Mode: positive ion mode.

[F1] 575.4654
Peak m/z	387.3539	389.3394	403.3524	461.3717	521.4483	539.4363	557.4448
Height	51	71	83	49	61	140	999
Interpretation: The ion is C36H63O5+. This scan alone may not settle the call. Some main peaks are unassigned, so the spectrum may be mixed. Eluted at 532 s.

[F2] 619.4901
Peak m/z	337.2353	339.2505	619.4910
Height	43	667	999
label	C18H34NaO4+	C18H36NaO4+	C36H68NaO6+ (precursor)
Interpretation: Best ion formula, uncertain: C36H68NaO6+. Confidence 0.61. Eluted at 532 s.

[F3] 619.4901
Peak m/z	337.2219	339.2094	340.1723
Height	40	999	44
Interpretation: Best ion formula, uncertain: C36H68NaO6+. This scan alone may not settle the call. Eluted at 533 s.

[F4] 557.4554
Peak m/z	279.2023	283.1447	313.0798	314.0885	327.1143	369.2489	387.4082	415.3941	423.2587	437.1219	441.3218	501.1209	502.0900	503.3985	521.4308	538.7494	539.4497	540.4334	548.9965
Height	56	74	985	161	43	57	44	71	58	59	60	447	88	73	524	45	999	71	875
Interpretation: Best ion formula, uncertain: C36H61O4+. Eluted at 534 s.

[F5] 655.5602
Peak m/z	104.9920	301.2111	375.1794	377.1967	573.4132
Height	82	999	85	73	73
label	-	C15H29N2O4+	-	-	-
Interpretation: Best ion formula, uncertain: C38H75N2O6+. This scan alone may not settle the call. Confidence 0.78. Eluted at 538 s.

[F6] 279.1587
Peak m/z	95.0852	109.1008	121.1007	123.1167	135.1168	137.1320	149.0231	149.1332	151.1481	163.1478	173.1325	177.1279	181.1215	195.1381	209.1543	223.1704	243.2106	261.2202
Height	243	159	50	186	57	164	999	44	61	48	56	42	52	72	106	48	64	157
label	C7H11+ (C9H12O4 lost)	C8H13+ (C8H10O4 lost)	C9H13+ (C7H10O4 lost)	C9H15+ (C7H8O4 lost)	C10H15+ (C6H8O4 lost)	C10H17+ (C6H6O4 lost)	C8H5O3+ (C8H18O lost)	C11H17+ (C5H6O4 lost)	C11H19+ (C5H4O4 lost)	C12H19+ (C4H4O4 lost)	C13H17+ (C3H6O4 lost)	C12H17O+ (C4H6O3 lost)	C11H17O2+ (C5H6O2 lost)	C12H19O2+ (C4H4O2 lost)	C13H21O2+ (C3H2O2 lost)	-	-	-
Interpretation: Likely formula C16H22O4 ([M+H]+, ion C16H23O4+). Likely class: Benzene and substituted derivatives. Confidence 0.99. Eluted at 541 s.
Chance of each structure for C16H22O4 [M+H]+: Dibutyl phthalate, CCCCOC(=O)c1ccccc1C(=O)OCCCC, p=0.30; Diisobutyl phthalate, CC(C)COC(=O)c1ccccc1C(=O)OCC(C)C, p=0.10; MEHP, CCCCC(CC)COC(=O)c1ccccc1C(=O)O, p=0.04; other, p=0.56

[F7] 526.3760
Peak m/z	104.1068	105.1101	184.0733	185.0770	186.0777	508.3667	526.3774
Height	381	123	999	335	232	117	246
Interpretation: The ion is C26H55NO7P+. Likely class: Glycerophospholipids. What was isolated is the M+2 isotope of that ion. Confidence 0.92. Eluted at 548 s.

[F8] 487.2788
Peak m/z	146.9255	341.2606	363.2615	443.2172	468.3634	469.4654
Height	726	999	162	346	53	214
label	-	-	-	C20H37NaO7P+ (C3H8 lost)	-	-
Interpretation: Likely formula C23H45O7P ([M+Na]+, ion C23H45NaO7P+). Likely class: Glycerophospholipids. This scan alone may not settle the call. Confidence 0.84. Eluted at 549 s.
Chance of each structure for C23H45O7P [M+Na]+: CCCCCCCCCCCCCCCCCC(=O)OCC(O)COP1(=O)OCCO1 (in silico), p=0.15; other, p=0.85

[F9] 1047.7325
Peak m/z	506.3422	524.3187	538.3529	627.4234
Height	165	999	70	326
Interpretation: The ion is C52H109N2O14P2+. This scan alone may not settle the call. Some main peaks are unassigned, so the spectrum may be mixed. Eluted at 551 s.

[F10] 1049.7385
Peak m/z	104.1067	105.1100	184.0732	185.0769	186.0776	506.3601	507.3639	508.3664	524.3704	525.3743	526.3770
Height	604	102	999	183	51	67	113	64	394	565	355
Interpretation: The ion is C52H109N2O14P2+. What was isolated is the M+2 isotope of that ion. Confidence 0.95. Eluted at 553 s.

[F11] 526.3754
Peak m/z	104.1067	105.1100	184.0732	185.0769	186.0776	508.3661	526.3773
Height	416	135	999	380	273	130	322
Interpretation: Best ion formula, uncertain: C26H55NO7P+. What was isolated is the M+2 isotope of that ion. Confidence 0.81. Eluted at 559 s.

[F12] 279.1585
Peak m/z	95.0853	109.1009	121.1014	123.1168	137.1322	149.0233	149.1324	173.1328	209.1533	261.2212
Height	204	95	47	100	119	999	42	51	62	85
label	C7H11+ (C9H12O4 lost)	C8H13+ (C8H10O4 lost)	C9H13+ (C7H10O4 lost)	C9H15+ (C7H8O4 lost)	C10H17+ (C6H6O4 lost)	C8H5O3+ (C8H18O lost)	C11H17+ (C5H6O4 lost)	C13H17+ (C3H6O4 lost)	C13H21O2+ (C3H2O2 lost)	-
Interpretation: Likely formula C16H22O4 ([M+H]+, ion C16H23O4+). Likely class: Benzene and substituted derivatives. Confidence 0.99. Eluted at 561 s.
Chance of each structure for C16H22O4 [M+H]+: Dibutyl phthalate, CCCCOC(=O)c1ccccc1C(=O)OCCCC, p=0.30; Diisobutyl phthalate, CC(C)COC(=O)c1ccccc1C(=O)OCC(C)C, p=0.10; MEHP, CCCCC(CC)COC(=O)c1ccccc1C(=O)O, p=0.04; other, p=0.56

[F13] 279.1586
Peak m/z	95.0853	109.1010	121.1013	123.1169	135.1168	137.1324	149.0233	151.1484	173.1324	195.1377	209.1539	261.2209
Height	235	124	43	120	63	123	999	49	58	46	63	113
label	C7H11+ (C9H12O4 lost)	C8H13+ (C8H10O4 lost)	C9H13+ (C7H10O4 lost)	C9H15+ (C7H8O4 lost)	C10H15+ (C6H8O4 lost)	C10H17+ (C6H6O4 lost)	C8H5O3+ (C8H18O lost)	C11H19+ (C5H4O4 lost)	C13H17+ (C3H6O4 lost)	C12H19O2+ (C4H4O2 lost)	C13H21O2+ (C3H2O2 lost)	-
Interpretation: Likely formula C16H22O4 ([M+H]+, ion C16H23O4+). Likely class: Benzene and substituted derivatives. Confidence 0.99. Eluted at 571 s.
Chance of each structure for C16H22O4 [M+H]+: Dibutyl phthalate, CCCCOC(=O)c1ccccc1C(=O)OCCCC, p=0.30; Diisobutyl phthalate, CC(C)COC(=O)c1ccccc1C(=O)OCC(C)C, p=0.10; MEHP, CCCCC(CC)COC(=O)c1ccccc1C(=O)O, p=0.04; other, p=0.56

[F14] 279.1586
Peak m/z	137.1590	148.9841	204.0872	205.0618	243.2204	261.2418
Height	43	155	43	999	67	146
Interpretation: The ion is C16H23O4+. This scan alone may not settle the call. Some main peaks are unassigned, so the spectrum may be mixed. Eluted at 572 s.

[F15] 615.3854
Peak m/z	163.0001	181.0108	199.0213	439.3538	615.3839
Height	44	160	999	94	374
label	C6H4NaO4+	C6H6NaO5+	C6H8NaO6+	C28H48NaO2+ (C6H8O6 lost)	C34H56NaO8+ (precursor)
Interpretation: Best ion formula, uncertain: C34H56NaO8+. Confidence 0.69. Eluted at 572 s.

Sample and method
Species: Homo sapiens
Instrument: LTQ Velos ETD
Run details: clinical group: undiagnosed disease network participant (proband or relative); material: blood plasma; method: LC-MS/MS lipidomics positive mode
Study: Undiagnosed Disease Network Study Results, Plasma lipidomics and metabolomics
